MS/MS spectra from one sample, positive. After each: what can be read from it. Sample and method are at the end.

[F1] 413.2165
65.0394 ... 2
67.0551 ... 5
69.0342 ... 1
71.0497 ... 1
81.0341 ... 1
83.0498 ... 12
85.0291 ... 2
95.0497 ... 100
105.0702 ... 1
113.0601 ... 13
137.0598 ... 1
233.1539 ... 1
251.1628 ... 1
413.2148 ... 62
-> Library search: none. Candidate ion formulas, none certain: C21H33O8+, score 0.70. Top candidate: [M+H]+ of C21H32O8. If C21H33O8+: peaks explained: 113.0601 C6H9O2+, 95.0497 C6H7O+, 83.0498 C5H7O+, 67.0551 C5H7+. CE 27.5.

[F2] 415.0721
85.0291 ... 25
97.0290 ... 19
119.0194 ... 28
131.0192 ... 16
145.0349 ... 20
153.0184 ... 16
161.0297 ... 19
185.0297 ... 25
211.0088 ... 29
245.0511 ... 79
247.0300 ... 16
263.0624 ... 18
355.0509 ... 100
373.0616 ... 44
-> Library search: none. Candidate ion formulas, none certain: C21H16N2NaO4S+, score 0.09. Precursor loses C2H2O to 373.0616, C2H4O2 to 355.0509. Low-mass fragments fit 97.0290 C5H5O2+, 85.0291 C4H5O2+. CE 27.5.

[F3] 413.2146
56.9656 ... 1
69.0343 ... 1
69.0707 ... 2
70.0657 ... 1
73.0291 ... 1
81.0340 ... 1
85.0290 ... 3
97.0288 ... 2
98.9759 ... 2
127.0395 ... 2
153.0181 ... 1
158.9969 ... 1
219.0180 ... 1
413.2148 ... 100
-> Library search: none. Formula: undetermined. Low-mass fragments fit 127.0395 C6H7O3+, 97.0288 C5H5O2+, 85.0290 C4H5O2+, 81.0340 C5H5O+, 73.0291 C3H5O2+, 70.0657 C4H8N+. Possible markers: 70.0657 (proline immonium). CE 27.5.

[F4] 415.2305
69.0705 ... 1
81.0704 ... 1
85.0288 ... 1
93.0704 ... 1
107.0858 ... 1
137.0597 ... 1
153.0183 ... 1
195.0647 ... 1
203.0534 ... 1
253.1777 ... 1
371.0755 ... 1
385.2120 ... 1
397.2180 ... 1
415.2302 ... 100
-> Ion formula probably C19H36NaO8+. CE 27.5.
Assigned peaks: 415.2302: C19H36NaO8+ (precursor); 253.1777: C13H26NaO3+ (C6H10O5 lost); 203.0534: C6H12NaO6+; 195.0647: C10H11O4+; 153.0183: C7H5O4+; 137.0597: C8H9O2+; 107.0858: C8H11+; 93.0704: C7H9+; 85.0288: C4H5O2+; 81.0704: C6H9+; 69.0705: C5H9+
Candidates for C19H36O8 [M+Na]+, with the chance of each: 0.13 iso-dihydrodendranthemoside A, CC(O)CCC1(O)C(C)CC(OC2OC(CO)C(O)C(O)C2O)CC1(C)C; 0.08 CC(O)CCC1C(COC2OC(CO)C(O)C(O)C2O)CC(O)CC1(C)C; 0.07 CC1CC(O)CC(C)(C)C1CCC(CO)OC1OC(CO)C(O)C(O)C1O; 0.05 CC1CC(O)CC(C)(C)C1CCC(O)COC1OC(CO)C(O)C(O)C1O; 0.04 CC1CC(OC2OC(CO)C(O)C(O)C2O)CC(C)(C)C1CCC(O)CO; 0.63 something else

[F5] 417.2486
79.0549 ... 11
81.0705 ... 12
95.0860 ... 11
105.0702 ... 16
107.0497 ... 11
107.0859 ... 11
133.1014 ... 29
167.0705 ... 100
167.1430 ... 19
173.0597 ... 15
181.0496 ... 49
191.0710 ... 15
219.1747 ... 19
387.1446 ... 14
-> Ion C21H37O8+, likely [M+H]+ of C21H36O8; structure open. CE 27.5.
Assigned peaks: 219.1747: C15H23O+ (C6H14O7 lost); 191.0710: C11H11O3+; 181.0496: C9H9O4+; 173.0597: C11H9O2+; 167.1430: C11H19O+; 167.0705: C9H11O3+; 133.1014: C10H13+; 107.0859: C8H11+; 107.0497: C7H7O+; 105.0702: C8H9+; 95.0860: C7H11+; 81.0705: C6H9+; 79.0549: C6H7+

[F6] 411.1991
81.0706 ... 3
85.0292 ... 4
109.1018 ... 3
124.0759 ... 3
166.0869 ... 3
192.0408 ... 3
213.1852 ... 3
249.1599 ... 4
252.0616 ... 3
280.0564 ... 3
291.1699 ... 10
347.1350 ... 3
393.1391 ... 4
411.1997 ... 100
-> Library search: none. Formula: undetermined. Low-mass fragments fit 166.0869 C9H12NO2+, 124.0759 C7H10NO+, 109.1018 C8H13+, 81.0706 C6H9+. CE 27.5.

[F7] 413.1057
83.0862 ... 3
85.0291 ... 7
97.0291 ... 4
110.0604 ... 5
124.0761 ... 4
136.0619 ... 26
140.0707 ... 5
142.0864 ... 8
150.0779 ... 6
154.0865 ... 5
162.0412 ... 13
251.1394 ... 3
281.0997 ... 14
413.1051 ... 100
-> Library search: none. Candidate ion formulas, none certain: C14H17N6O9+, score 0.47. Low-mass fragments fit 162.0412 C6H4N5O+, 154.0865 C8H12NO2+, 150.0779 C6H8N5+, 142.0864 C7H12NO2+, 140.0707 C7H10NO2+, 136.0619 C5H6N5+, 124.0761 C7H10NO+, 110.0604 C6H8NO+, 97.0291 C5H5O2+, 85.0291 C4H5O2+, 83.0862 C6H11+. Possible markers: 136.0619 (protonated adenine). CE 27.5.

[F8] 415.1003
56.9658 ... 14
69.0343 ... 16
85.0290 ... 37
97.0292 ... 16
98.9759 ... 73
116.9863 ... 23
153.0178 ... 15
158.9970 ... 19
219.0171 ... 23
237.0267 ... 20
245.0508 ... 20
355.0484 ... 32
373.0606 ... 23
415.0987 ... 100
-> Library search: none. Formula: undetermined. Low-mass fragments fit 97.0292 C5H5O2+, 85.0290 C4H5O2+. CE 27.5.

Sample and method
Study organism: Camellia sinensis
MS platform: Q Exactive
Dataset: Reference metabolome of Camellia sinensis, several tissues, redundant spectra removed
